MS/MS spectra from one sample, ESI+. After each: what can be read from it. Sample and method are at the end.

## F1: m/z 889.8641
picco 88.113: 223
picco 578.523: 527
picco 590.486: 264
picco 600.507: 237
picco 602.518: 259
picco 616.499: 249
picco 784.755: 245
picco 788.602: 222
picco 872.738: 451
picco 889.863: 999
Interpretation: Small ions: 88.113 C5H14N+. No confident formula. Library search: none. Retention time: 9.6 min.

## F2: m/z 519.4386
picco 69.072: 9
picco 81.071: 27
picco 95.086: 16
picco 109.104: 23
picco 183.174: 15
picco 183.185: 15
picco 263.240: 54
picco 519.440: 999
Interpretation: Small ions: 95.086 C7H11+, 81.071 C6H9+. No confident formula. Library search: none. Retention time: 9.8 min.

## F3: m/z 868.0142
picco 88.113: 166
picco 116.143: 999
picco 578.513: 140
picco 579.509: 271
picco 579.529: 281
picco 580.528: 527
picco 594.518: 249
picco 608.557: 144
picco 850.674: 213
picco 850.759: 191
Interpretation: Small ions: 116.143 C7H18N+. No confident formula. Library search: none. Retention time: 10.0 min.

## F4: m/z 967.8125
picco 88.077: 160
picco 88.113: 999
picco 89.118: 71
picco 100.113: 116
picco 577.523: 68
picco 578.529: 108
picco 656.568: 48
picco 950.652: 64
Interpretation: Small ions: 88.113 C5H14N+, 88.077 C4H10NO+. No confident formula. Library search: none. Retention time: 10.1 min.

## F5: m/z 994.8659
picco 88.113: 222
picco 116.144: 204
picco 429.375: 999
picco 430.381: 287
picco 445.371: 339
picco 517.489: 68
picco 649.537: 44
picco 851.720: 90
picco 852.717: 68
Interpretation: Small ions: 116.144 C7H18N+, 88.113 C5H14N+. No confident formula. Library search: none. Retention time: 10.1 min.

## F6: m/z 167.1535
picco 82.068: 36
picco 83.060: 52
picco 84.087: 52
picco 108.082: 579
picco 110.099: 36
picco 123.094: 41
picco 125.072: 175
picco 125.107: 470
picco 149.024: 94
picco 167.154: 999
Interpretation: Mass differences fit C3H6 to 125.107. Small ions: 125.107 C7H13N2+, 108.082 C7H10N+, 83.060 C4H7N2+. No confident formula. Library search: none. Retention time: 15.0 min.

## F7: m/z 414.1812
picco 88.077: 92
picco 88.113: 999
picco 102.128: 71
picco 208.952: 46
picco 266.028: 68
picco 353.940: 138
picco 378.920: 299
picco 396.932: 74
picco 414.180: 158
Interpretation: Small ions: 102.128 C6H16N+, 88.113 C5H14N+, 88.077 C4H10NO+. No confident formula. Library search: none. Retention time: 16.1 min.

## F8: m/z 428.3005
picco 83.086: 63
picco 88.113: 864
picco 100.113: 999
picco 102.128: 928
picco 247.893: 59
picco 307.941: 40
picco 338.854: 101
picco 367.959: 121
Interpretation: Candidate ion formulas, none certain: C23H42NO6+ 0.53. Under C23H42NO6+: assigned ions: 102.128 C6H16N+, 100.113 C6H14N+, 88.113 C5H14N+, 83.086 C6H11+. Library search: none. Retention time: 17.4 min.

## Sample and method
Run type: pooled QC
Method: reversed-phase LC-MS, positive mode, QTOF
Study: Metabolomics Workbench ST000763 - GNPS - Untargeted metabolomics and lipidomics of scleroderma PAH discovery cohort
